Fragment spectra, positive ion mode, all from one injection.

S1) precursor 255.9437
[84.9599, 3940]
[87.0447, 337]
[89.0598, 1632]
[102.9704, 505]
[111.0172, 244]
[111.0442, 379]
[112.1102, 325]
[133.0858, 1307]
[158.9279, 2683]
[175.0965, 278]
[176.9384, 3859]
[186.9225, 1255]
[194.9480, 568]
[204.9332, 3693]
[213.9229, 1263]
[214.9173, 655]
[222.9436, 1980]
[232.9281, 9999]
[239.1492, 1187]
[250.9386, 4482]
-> Likely inorganic or metal-containing ion. RT = 42 s

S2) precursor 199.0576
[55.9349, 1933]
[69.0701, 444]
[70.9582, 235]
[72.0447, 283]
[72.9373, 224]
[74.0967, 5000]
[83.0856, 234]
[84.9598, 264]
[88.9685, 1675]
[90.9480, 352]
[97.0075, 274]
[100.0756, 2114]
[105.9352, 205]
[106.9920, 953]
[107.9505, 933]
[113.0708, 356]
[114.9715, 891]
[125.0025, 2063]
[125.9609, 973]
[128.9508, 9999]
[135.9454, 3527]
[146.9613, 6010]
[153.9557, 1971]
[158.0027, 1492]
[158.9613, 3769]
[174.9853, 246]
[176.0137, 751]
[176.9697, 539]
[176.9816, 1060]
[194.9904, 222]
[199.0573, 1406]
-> Tentative composition C7H12NaO5+. This ion alone may not settle the call. Much of the strong signal is not assigned to this ion. RT = 56 s

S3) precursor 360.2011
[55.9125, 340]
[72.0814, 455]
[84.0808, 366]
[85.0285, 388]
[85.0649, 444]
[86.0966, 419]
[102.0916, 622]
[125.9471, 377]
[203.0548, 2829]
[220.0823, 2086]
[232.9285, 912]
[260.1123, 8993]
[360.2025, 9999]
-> C17H30NO7+; most likely C17H29NO7 as [M+H]+. No structure assigned. This scan alone may not settle the call. RT = 47 s.
Possible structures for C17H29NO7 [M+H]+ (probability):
- CC1(C)CC(OC(=O)CC(CC(=O)O)C(=O)O)CC(C)(C)N1CCO (in silico) (0.11)
- not listed (0.89)

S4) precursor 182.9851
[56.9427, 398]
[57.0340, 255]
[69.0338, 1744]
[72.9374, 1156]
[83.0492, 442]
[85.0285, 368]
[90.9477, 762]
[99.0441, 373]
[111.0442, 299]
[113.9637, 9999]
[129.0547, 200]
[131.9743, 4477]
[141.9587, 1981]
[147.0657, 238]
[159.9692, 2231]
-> Likely inorganic or metal-containing ion. RT = 52 s

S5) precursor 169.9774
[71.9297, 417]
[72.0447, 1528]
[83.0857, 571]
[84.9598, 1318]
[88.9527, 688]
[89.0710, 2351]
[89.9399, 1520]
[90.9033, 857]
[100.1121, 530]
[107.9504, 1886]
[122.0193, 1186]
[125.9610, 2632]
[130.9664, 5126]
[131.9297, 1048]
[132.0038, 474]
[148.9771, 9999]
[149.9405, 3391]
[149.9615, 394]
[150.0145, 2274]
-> Likely inorganic or metal-containing ion. RT = 49 s

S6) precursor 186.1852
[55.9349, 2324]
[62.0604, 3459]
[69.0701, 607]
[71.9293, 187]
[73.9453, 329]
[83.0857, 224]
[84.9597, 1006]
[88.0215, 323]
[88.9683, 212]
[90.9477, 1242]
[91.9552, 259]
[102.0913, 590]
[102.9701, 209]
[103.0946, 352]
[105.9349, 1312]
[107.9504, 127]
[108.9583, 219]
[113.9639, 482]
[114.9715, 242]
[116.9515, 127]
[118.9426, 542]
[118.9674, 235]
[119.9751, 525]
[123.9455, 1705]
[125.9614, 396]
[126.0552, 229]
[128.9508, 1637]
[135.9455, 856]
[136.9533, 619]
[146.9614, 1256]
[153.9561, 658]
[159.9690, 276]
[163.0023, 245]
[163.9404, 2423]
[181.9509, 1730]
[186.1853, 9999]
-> Composition C11H24NO+; not identified further. This scan alone may not settle the call. Much of the strong signal is not assigned to this ion. RT = 41 s

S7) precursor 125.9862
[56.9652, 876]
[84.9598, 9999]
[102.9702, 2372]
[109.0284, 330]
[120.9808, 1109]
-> Probably not a sample metabolite as such: calcium adduct ion, CaC3H4NO2+. RT = 56 s

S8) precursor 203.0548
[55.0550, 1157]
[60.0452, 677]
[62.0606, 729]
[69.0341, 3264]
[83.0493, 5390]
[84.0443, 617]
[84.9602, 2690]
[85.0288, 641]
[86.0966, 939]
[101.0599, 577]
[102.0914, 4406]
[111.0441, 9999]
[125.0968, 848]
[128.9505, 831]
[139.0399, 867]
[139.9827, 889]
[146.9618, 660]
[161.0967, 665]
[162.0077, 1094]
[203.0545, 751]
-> Tentative composition C8H11O6+. RT = 44 s.
Possible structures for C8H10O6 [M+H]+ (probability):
- diformyl hexanedioate, O=COC(=O)CCCCC(=O)OC=O (0.19)
- O=COC1COC2C(OC=O)COC12 (in silico) (0.06)
- not listed (0.75)

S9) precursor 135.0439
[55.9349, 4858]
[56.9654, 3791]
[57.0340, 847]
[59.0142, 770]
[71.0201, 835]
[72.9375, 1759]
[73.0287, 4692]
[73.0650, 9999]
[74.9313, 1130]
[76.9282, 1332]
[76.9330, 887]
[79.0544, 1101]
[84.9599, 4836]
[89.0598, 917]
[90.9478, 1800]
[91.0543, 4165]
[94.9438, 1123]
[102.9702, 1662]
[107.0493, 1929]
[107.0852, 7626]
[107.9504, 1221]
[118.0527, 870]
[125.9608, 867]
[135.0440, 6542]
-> Assigned ions: 107.0493 C7H7O+, 91.0543 C7H7+, 79.0544 C6H7+. Tentative composition C8H7O2+. Much of the strong signal is not assigned to this ion. RT = 55 s

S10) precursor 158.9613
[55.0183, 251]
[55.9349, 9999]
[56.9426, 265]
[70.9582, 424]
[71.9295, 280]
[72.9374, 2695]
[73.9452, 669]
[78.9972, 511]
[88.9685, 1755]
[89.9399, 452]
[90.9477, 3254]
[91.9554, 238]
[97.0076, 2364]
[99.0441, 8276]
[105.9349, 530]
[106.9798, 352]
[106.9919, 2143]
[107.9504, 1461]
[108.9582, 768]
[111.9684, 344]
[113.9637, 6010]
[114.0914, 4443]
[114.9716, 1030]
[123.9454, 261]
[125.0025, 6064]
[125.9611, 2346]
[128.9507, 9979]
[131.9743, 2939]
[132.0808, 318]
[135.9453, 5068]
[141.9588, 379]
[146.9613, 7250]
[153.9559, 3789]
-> Likely inorganic or metal-containing ion. RT = 58 s

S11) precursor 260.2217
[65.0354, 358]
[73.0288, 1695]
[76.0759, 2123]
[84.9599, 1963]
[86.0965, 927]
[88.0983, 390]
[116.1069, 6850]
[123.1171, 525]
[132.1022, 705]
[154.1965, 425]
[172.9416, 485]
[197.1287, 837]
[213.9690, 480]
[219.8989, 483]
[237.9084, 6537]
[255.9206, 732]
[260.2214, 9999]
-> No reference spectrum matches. No confident formula. Fragments with one fitting formula: 86.0965 C5H12N+, 76.0759 C3H10NO+, 73.0288 C3H5O2+. RT = 41 s

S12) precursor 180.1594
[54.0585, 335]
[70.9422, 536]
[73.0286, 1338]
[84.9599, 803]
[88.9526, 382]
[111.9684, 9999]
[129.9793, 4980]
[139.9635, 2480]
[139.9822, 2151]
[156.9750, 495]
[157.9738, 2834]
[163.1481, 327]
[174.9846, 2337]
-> Likely inorganic or metal-containing ion. RT = 49 s

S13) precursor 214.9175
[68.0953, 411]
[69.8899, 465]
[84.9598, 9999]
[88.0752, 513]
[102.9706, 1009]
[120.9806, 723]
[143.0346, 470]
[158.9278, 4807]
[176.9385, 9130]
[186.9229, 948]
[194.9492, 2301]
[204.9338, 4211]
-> Likely inorganic or metal-containing ion. RT = 43 s

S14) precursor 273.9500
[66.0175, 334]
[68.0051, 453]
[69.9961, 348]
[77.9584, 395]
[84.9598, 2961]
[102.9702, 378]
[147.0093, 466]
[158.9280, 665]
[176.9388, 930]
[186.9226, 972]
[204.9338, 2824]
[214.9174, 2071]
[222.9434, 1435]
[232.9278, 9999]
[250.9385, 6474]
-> Likely inorganic or metal-containing ion. RT = 51 s

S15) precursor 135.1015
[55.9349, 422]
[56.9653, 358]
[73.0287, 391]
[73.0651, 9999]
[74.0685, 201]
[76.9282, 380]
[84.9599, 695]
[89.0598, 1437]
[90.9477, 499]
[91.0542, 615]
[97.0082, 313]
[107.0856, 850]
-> Tentatively 2-(2-Ethoxyethoxy)ethanol, CCOCCOCCO (C6H14O3, [M+H]+). Likely class: Organooxygen compounds. This scan alone may not settle the call. RT = 49 s.
Possible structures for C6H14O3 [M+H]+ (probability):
- 2-(2-Ethoxyethoxy)ethanol, CCOCCOCCO (0.56)
- not listed (0.44)

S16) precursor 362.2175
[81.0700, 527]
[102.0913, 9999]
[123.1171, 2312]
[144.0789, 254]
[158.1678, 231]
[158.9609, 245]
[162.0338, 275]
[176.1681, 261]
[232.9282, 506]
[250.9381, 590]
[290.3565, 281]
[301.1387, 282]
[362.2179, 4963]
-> Tentative composition C17H32NO7+. This scan alone may not settle the call. RT = 42 s

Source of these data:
Source given for the study: environmental samples
MS platform: Q Exactive
Preparation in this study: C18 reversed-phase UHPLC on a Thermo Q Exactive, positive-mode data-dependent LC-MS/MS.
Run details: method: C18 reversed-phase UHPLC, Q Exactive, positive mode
Title: EMP 500 Metabolomics
MassIVE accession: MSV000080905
